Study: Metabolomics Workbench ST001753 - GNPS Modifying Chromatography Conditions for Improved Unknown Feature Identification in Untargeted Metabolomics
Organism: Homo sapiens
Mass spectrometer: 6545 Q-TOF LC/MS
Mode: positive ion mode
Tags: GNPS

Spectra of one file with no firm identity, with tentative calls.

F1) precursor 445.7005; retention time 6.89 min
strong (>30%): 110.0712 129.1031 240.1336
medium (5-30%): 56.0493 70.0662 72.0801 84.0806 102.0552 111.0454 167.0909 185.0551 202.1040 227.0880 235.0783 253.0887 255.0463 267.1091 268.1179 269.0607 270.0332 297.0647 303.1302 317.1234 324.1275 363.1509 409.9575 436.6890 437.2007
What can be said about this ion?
By mass alone: 129.1031 C6H13N2O+, 102.0552 C4H8NO2+, 84.0806 C5H10N+, 72.0801 C4H10N+, 70.0662 C4H8N+, 56.0493 C3H6N+.

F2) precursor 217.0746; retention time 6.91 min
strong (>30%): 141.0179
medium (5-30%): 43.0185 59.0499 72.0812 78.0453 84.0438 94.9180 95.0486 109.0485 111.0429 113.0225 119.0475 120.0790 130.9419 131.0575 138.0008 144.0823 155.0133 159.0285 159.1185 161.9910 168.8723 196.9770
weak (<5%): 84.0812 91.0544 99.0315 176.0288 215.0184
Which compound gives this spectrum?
By mass alone: 109.0485 C3H9O4+, 84.0438 C4H6NO+, 72.0812 C4H10N+, 59.0499 C3H7O+, 43.0185 C2H3O+.

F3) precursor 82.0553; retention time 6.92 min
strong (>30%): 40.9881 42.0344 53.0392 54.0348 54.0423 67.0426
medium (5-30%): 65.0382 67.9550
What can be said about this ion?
By mass alone: 54.0348 C3H4N+.

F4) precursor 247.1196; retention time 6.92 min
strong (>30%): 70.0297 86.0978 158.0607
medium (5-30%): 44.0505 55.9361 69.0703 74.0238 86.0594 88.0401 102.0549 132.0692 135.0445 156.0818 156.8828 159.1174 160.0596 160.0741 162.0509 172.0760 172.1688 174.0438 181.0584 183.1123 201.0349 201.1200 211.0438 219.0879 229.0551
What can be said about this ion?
Precursor loses C2H4 to 219.0879. By mass alone: 102.0549 C4H8NO2+, 88.0401 C3H6NO2+, 86.0594 C4H8NO+, 74.0238 C2H4NO2+, 70.0297 C3H4NO+, 69.0703 C5H9+, 44.0505 C2H6N+.

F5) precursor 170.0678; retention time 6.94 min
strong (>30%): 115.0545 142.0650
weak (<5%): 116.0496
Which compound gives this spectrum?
Unassigned.

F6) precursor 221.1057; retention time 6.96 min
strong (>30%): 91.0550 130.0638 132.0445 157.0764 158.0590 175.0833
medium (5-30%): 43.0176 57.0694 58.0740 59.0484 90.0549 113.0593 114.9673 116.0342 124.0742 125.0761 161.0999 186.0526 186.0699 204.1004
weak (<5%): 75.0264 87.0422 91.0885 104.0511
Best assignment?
By mass alone: 91.0550 C7H7+, 90.0549 C3H8NO2+, 59.0484 C3H7O+, 57.0694 C4H9+, 43.0176 C2H3O+.

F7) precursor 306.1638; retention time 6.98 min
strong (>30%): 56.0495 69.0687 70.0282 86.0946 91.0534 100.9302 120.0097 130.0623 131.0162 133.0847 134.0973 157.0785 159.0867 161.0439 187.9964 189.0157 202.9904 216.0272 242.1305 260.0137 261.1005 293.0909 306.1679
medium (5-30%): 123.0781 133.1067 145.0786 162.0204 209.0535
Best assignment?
By mass alone: 134.0973 C9H12N+, 70.0282 C3H4NO+, 69.0687 C5H9+, 56.0495 C3H6N+.

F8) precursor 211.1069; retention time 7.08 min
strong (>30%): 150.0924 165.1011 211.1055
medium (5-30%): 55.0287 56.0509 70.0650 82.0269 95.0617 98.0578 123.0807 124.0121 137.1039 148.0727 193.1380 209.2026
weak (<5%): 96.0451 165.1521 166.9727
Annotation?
Precursor loses CH2O2 to 165.1011. By mass alone: 96.0451 C5H6NO+, 70.0650 C4H8N+, 55.0287 C2H3N2+.
